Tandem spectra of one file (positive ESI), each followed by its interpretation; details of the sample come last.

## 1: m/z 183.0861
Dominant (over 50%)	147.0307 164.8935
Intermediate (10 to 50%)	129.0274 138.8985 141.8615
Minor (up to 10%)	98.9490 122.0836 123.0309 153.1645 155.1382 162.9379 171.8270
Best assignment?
Best ion formula, uncertain: C6H15O6+. A better scan would help confirm this. Some main peaks are unassigned, so the spectrum may be mixed. It comes off at 76.0 min. Energy setting: 35.

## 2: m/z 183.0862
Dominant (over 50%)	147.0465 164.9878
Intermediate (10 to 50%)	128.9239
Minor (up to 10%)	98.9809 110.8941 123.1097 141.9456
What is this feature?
Best ion formula, uncertain: C6H15O6+. A better scan would help confirm this. Some main peaks are unassigned, so the spectrum may be mixed. It comes off at 76.0 min. Energy setting: 35.

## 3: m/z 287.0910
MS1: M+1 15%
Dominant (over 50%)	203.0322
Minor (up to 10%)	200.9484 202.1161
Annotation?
Best ion formula, uncertain: C16H15O5+. A better scan would help confirm this. It comes off at 76.5 min. Energy setting: 35.

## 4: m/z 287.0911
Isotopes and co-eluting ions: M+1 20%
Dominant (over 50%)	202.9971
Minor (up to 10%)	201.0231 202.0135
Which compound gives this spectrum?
Best ion formula, uncertain: C16H15O5+. A better scan would help confirm this. Estimated probability 0.75. It comes off at 76.6 min. Energy setting: 35.
Structure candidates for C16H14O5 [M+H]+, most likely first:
  Oxypeucedanin, CC1(C)OC1COc1c2ccoc2cc2oc(=O)ccc12 0.16
  other 0.84

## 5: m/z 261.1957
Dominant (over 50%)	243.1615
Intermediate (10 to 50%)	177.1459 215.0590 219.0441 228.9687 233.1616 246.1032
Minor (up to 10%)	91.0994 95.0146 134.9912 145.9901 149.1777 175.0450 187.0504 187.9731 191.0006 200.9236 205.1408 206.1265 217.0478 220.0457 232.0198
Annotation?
Best ion formula, uncertain: C16H25N2O+. Estimated probability 0.66. It comes off at 76.6 min. Energy setting: 35.
Annotated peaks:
  243.1615 = C16H21NO+•

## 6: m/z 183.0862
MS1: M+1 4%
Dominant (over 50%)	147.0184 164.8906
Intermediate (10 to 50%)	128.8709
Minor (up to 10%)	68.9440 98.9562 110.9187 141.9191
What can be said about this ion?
Best ion formula, uncertain: C6H15O6+. Some main peaks are unassigned, so the spectrum may be mixed. It comes off at 76.7 min. Energy setting: 35.

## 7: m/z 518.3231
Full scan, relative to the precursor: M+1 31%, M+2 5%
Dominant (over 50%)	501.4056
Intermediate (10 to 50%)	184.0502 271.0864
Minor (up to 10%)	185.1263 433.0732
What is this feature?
Best ion formula, uncertain: C26H49NO7P+. A better scan would help confirm this. Some main peaks are unassigned, so the spectrum may be mixed. It comes off at 76.7 min. Energy setting: 35.

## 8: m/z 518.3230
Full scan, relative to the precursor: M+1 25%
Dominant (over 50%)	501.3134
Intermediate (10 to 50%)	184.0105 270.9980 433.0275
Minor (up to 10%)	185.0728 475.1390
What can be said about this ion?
Best ion formula, uncertain: C26H49NO7P+. A better scan would help confirm this. Some main peaks are unassigned, so the spectrum may be mixed. It comes off at 76.7 min. Energy setting: 35.

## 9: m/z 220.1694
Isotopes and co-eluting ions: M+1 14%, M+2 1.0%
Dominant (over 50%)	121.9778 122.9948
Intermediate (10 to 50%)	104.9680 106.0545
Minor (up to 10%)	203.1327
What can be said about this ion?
Best ion formula, uncertain: C14H22NO+. Some main peaks are unassigned, so the spectrum may be mixed. It comes off at 77.0 min. Energy setting: 35.

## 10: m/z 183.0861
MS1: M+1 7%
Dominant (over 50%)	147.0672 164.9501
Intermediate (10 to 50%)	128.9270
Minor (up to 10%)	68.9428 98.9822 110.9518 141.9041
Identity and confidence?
Best ion formula, uncertain: C6H15O6+. Some main peaks are unassigned, so the spectrum may be mixed. It comes off at 77.1 min. Energy setting: 35.

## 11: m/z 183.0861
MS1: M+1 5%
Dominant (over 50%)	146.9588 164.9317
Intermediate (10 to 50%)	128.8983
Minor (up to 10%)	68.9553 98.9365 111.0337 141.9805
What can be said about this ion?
Best ion formula, uncertain: C6H15O6+. Some main peaks are unassigned, so the spectrum may be mixed. It comes off at 77.6 min. Energy setting: 35.

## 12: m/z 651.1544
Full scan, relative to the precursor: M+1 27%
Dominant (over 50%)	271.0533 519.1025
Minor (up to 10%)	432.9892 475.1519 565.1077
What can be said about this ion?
Formula candidates: C23H32N4O16P+ (score 0.13, explains 100%). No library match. It comes off at 77.6 min. Energy setting: 35.

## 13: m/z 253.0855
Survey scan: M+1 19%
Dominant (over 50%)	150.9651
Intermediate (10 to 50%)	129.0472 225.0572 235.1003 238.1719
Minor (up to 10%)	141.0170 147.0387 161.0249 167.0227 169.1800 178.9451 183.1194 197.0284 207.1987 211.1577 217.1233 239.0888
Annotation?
Best ion formula, uncertain: C16H13O3+. A better scan would help confirm this. Some main peaks are unassigned, so the spectrum may be mixed. It comes off at 77.7 min. Energy setting: 35.

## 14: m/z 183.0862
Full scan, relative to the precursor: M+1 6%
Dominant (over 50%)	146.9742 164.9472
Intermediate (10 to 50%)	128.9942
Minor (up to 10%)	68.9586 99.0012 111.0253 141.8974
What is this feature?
Best ion formula, uncertain: C6H15O6+. A better scan would help confirm this. Some main peaks are unassigned, so the spectrum may be mixed. It comes off at 77.7 min. Energy setting: 35.

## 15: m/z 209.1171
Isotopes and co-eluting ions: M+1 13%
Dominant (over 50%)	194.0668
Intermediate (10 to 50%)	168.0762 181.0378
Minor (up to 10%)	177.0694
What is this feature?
Best ion formula, uncertain: C12H17O3+. Some main peaks are unassigned, so the spectrum may be mixed. It comes off at 77.7 min. Energy setting: 35.

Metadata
Listed for the study as a whole: Petroselinum crispum, blank sample
MS platform: LTQ-FT (Thermo Fisher Scientific)
Run details: treatment: greenhouse grown; organism: Petroselinum crispum; tissue: shoot; cultivar: Paramount
Data set: LC-MS analysis of parsley
